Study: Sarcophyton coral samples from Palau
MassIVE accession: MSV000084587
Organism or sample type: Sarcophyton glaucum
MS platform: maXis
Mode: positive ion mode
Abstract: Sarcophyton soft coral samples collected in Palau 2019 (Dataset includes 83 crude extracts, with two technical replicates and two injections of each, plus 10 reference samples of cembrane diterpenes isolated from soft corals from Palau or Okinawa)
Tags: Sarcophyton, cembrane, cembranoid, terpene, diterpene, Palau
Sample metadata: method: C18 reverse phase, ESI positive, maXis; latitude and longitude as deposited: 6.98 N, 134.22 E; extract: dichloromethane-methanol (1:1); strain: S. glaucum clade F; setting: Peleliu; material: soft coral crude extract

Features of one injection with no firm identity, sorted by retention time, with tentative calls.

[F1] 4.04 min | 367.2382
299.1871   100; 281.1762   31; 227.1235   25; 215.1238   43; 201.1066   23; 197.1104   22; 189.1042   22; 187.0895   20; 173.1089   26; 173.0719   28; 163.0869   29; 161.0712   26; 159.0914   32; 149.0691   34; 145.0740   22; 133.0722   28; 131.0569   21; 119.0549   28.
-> By mass alone: 159.0914 C10H11N2+. Commonly read as 159.0914 (tryptophan immonium), though other structures fit.

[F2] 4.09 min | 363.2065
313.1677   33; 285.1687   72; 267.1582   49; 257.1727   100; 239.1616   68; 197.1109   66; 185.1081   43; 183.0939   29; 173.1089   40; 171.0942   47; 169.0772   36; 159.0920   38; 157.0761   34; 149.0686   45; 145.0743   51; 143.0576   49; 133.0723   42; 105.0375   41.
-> By mass alone: 159.0920 C10H11N2+, 157.0761 C10H9N2+. Commonly read as 159.0920 (tryptophan immonium), though other structures fit.

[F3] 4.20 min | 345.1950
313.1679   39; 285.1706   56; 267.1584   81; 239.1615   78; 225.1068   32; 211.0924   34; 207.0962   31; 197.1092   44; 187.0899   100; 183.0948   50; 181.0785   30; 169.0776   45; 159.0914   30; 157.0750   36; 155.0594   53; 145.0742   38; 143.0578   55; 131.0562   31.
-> Precursor loses CH4O to 313.1679. By mass alone: 159.0914 C10H11N2+. Commonly read as 159.0914 (tryptophan immonium), though other structures fit.

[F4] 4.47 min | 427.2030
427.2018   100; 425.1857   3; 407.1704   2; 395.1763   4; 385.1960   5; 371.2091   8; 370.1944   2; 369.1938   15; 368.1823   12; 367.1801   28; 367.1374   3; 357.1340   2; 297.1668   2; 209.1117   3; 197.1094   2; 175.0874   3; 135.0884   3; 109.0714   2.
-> Precursor loses CH4O to 395.1763, C2H4O2 to 367.1801.

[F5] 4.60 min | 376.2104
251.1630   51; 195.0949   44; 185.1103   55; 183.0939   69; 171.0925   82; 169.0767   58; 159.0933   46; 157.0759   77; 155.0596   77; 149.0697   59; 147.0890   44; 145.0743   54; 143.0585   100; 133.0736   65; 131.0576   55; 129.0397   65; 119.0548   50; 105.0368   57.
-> By mass alone: 157.0759 C10H9N2+.

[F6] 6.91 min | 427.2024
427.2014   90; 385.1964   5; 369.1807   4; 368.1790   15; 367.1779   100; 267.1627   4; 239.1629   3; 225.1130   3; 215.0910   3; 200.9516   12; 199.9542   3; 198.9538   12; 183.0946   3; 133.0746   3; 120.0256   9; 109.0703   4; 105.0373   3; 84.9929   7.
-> Best ion formula, uncertain: C27H27N2O3+.

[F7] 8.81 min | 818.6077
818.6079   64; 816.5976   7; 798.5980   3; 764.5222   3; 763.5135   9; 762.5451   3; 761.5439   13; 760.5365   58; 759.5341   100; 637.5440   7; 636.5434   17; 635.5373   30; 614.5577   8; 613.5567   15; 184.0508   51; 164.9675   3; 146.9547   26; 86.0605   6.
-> Precursor loses C3H9N to 759.5341. By mass alone: 86.0605 C4H8NO+.
